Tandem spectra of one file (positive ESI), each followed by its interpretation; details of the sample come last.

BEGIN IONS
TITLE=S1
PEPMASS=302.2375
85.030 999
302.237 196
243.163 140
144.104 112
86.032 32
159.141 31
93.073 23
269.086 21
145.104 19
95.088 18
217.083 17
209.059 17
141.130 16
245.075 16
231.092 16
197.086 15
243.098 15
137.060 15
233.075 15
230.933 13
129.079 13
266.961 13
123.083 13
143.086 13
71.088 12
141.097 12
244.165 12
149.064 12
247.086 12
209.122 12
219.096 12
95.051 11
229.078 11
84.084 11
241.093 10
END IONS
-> Mass differences fit C3H9N to 243.163. Fragments with one fitting formula: 144.104 C7H14NO2+, 85.030 C4H5O2+. No confident formula. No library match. Elutes at 4.3 min.

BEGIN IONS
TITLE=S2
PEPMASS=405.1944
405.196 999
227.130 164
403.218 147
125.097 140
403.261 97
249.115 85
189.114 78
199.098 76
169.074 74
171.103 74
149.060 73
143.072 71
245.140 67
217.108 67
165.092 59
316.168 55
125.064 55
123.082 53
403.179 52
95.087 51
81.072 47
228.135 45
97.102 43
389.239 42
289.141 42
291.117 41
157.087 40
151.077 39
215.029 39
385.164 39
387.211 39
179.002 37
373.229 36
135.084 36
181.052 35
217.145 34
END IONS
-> Fragments with one fitting formula: 123.082 C8H11O+, 97.102 C7H13+, 95.087 C7H11+. No confident formula. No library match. Elutes at 4.4 min.

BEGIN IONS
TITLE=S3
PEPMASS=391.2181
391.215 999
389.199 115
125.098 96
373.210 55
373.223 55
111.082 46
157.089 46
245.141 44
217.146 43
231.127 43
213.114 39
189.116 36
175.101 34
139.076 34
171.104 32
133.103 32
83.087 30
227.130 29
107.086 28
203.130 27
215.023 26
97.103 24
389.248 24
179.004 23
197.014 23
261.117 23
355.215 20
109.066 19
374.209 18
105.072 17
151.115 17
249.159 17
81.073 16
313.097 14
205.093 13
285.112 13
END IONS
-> Mass differences fit H2O to 373.210. Fragments with one fitting formula: 125.098 C8H13O+, 97.103 C7H13+, 83.087 C6H11+. Candidate ion formulas, none certain: C16H31N4O7+ 0.22. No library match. Elutes at 4.4 min.

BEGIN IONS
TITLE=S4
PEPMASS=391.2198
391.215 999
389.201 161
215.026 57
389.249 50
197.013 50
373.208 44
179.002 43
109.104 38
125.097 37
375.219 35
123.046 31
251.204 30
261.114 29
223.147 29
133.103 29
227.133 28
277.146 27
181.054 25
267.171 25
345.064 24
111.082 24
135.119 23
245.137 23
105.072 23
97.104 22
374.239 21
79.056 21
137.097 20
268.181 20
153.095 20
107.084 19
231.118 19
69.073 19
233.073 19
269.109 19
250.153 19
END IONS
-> Mass differences fit H2O to 373.208. Fragments with one fitting formula: 135.119 C10H15+, 79.056 C6H7+. No confident formula. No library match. Elutes at 4.4 min.

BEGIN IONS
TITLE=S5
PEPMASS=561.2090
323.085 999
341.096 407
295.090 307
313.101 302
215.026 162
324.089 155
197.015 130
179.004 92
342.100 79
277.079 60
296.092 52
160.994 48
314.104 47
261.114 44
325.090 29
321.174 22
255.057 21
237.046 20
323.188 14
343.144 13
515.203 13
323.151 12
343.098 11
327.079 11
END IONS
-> Candidate ion formulas, none certain: C27H33N2O11+ 0.39. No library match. Elutes at 4.5 min.

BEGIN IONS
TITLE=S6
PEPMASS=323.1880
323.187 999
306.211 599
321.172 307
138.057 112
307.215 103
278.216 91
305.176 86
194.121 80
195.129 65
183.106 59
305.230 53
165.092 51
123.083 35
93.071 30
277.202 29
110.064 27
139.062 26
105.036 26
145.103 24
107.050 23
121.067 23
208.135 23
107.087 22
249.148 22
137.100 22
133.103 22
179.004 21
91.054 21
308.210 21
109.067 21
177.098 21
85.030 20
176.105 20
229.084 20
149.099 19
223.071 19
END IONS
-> Tentative composition C18H27O5+. A better scan would help confirm this. Elutes at 4.3 min.

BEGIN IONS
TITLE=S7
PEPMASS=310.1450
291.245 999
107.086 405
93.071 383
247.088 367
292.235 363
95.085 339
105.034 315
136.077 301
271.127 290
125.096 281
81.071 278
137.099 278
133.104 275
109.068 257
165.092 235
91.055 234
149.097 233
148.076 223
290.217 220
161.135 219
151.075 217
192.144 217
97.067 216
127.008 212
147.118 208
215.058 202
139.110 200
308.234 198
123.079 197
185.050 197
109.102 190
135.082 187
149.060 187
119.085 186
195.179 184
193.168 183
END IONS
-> Fragments with one fitting formula: 109.102 C8H13+, 93.071 C7H9+, 81.071 C6H9+. No confident formula. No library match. Elutes at 4.7 min.

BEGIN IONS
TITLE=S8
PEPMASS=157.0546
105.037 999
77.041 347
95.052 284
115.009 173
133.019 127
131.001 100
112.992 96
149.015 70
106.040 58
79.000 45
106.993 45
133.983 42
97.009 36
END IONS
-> Candidate ion formulas, none certain: C5H9N4S+ 0.46. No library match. Elutes at 4.5 min.

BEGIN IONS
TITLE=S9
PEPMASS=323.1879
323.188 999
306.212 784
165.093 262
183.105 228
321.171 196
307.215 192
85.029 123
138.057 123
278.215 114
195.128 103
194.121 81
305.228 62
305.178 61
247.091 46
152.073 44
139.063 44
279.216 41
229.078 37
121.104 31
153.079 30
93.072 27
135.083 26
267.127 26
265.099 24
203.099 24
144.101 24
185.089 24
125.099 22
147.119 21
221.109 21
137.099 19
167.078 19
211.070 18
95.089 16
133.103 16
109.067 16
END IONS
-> Tentative composition C18H27O5+. A better scan would help confirm this. Elutes at 4.2 min.

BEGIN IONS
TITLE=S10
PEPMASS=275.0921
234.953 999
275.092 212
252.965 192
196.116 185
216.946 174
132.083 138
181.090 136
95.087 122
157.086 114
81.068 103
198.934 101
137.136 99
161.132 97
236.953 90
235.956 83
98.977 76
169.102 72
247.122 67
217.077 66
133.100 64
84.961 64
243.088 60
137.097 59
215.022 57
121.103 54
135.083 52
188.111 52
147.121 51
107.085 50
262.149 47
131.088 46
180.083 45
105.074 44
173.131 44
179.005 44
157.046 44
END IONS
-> Fragments with one fitting formula: 121.103 C9H13+, 95.087 C7H11+. No confident formula. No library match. Elutes at 4.7 min.

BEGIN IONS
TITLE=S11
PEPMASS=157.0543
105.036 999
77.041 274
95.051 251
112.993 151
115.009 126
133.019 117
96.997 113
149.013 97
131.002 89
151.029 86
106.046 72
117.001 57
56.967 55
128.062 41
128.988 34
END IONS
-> Mass differences fit C3H6 to 115.009. Candidate ion formulas, none certain: C5H9N4S+ 0.08. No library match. Elutes at 4.6 min.

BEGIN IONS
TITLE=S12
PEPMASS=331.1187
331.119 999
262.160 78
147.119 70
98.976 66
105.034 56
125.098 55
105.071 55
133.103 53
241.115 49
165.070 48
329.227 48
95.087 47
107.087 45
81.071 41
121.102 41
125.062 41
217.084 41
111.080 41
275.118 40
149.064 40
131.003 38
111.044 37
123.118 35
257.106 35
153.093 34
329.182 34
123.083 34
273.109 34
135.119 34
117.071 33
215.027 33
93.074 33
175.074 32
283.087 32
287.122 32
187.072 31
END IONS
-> Tentative composition C18H19O6+. A better scan would help confirm this. Elutes at 4.7 min.

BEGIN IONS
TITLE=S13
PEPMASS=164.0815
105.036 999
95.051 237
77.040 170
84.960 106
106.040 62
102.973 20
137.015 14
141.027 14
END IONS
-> Tentative composition C8H10N3O+. Much of the strong signal is not assigned to this ion. Elutes at 4.4 min.

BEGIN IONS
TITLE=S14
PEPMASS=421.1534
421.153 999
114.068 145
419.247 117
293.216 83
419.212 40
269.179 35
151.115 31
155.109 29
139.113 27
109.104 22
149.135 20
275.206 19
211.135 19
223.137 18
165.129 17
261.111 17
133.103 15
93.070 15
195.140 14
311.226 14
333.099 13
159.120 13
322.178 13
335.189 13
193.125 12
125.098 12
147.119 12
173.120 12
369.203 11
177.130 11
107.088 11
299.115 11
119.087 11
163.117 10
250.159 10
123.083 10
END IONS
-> Fragments with one fitting formula: 155.109 C9H15O2+, 125.098 C8H13O+. No confident formula. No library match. Elutes at 4.5 min.

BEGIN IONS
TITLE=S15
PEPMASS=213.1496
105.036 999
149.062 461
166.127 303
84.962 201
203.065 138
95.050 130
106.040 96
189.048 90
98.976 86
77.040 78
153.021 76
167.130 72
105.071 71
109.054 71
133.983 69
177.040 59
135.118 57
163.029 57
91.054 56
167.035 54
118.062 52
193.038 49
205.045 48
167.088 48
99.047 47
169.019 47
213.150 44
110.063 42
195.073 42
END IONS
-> Tentative composition C12H21O3+. This spectrum alone may not be enough to confirm it. Much of the strong signal is not assigned to this ion. Elutes at 4.3 min.

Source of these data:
Organism or sample type: Homo sapiens
MS platform: impact
This injection: method: C18 reverse phase, positive ESI, Bruker Maxis Impact; clinical group: healthy; material: feces; extract: methanol-water (1:1)
Dataset: SEED Grants - - Fecal
